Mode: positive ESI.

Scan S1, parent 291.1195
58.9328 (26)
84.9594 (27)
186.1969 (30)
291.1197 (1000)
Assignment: The ion is C14H20NaO5+. This ion alone may not settle the call. Elutes at 170 s.

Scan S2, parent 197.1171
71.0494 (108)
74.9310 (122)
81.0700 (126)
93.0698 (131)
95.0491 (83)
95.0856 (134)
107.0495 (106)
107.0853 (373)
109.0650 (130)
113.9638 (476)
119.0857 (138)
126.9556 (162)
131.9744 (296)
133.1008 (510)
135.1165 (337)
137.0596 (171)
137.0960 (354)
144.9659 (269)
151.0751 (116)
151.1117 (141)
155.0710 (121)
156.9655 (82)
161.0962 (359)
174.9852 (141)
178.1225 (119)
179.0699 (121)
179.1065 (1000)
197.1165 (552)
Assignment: [M+H]+ of C11H16O3; best candidate, uncertain: Loliolide, CC1(C)CC(O)CC2(C)OC(=O)C=C12. Elutes at 170 s.
Peaks: 71.0494 C4H7O+ (C7H10O2 lost); 81.0700 C6H9+ (C5H8O3 lost); 93.0698 C7H9+ (C4H8O3 lost); 95.0491 C6H7O+ (C5H10O2 lost); 95.0856 C7H11+ (C4H6O3 lost); 107.0495 C7H7O+ (C4H10O2 lost); 107.0853 C8H11+ (C3H6O3 lost); 109.0650 C7H9O+ (C4H8O2 lost); 119.0857 C9H11+ (C2H6O3 lost); 133.1008 C10H13+ (CH2O2 + H2O lost); 135.1165 C10H15+ (CH2O3 lost); 137.0596 C8H9O2+ (C3H8O lost); 137.0960 C9H13O+ (C2H4O2 lost); 151.0751 C9H11O2+ (C2H6O lost); 151.1117 C10H15O+ (CH2O2 lost); 155.0710 C8H11O3+ (C3H6 lost); 161.0962 C11H13O+ (2 H2O lost); 179.1065 C11H15O2+ (H2O lost); 197.1165 C11H17O3+ precursor
Candidates for C11H16O3 [M+H]+, with the chance of each: Loliolide, CC1(C)CC(O)CC2(C)OC(=O)C=C12, p=0.56; Cancrolide B, CC=CCC1=C(CC(C)O)C(=O)OC1, p=0.04; C=C(C)C1CCC2(C)OC(=O)CC2O1, p=0.03; none of these, p=0.37

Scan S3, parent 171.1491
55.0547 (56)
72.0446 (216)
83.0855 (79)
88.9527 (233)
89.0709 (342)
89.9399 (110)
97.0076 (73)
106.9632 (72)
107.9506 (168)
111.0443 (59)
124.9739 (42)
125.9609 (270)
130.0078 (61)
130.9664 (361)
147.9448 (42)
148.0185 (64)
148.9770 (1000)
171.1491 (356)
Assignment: Best ion formula, uncertain: C9H19N2O+. Some main peaks are unassigned, so the spectrum may be mixed. Elutes at 171 s.

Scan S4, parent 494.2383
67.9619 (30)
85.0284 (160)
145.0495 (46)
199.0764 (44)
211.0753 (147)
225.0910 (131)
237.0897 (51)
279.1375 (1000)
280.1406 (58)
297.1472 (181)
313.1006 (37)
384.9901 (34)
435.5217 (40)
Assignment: Ion C25H36NO9+, likely [M+NH4]+ of C25H32O9; structure open. Some main peaks are unassigned, so the spectrum may be mixed. Elutes at 173 s.

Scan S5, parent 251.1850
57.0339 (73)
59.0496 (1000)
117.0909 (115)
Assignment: [M+H]+ of C12H26O5; best candidate, uncertain: Tetrapropylene glycol, CC(O)COC(C)COC(C)COC(C)CO. Elutes at 173 s.
Peaks: 57.0339 C3H5O+ (C9H22O4 lost); 59.0496 C3H7O+ (C9H20O4 lost); 117.0909 C6H13O2+ (C6H14O3 lost)
Candidates for C12H26O5 [M+H]+, with the chance of each: Tetrapropylene glycol, CC(O)COC(C)COC(C)COC(C)CO, p=0.52; CC(O)COCC(C)OC(C)COCC(C)O, p=0.07; 1-[2-[2-(2-hydroxypropoxy)propoxy]propoxy]propan-2-ol, CC(O)COCC(C)OCC(C)OCC(C)O, p=0.06; 3-[3-[3-(3-hydroxypropoxy)propoxy]propoxy]propan-1-ol, OCCCOCCCOCCCOCCCO, p=0.04; none of these, p=0.31

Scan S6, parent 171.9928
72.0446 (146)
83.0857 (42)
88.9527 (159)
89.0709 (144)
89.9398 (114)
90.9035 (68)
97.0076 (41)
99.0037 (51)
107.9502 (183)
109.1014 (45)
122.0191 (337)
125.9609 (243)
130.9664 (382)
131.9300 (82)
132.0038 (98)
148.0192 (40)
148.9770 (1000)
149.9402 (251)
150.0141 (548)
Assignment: Reads as inorganic or metal-containing ion. Elutes at 173 s.

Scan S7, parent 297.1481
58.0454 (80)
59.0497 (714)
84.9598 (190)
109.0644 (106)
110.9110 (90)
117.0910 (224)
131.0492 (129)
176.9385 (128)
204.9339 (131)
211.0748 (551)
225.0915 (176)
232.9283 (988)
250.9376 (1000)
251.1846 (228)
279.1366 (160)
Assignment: The ion is C19H21O3+. This scan alone may not settle the call. Elutes at 174 s.

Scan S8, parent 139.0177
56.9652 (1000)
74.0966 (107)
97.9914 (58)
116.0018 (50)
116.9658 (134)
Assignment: Reads as inorganic or metal-containing ion. Elutes at 174 s.

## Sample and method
Organism: Homo sapiens
Instrument: Q Exactive
Study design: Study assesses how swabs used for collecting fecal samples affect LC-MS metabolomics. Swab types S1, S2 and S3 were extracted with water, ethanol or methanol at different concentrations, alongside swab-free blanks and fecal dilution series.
Run details: method: C18 RP-UHPLC Q Exactive positive; material: feces; dilution factor: DF10; dose: 1 mg feces
Dataset: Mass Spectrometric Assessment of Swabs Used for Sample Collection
Keywords: Swab, metabolomics, GNPS, feces
MassIVE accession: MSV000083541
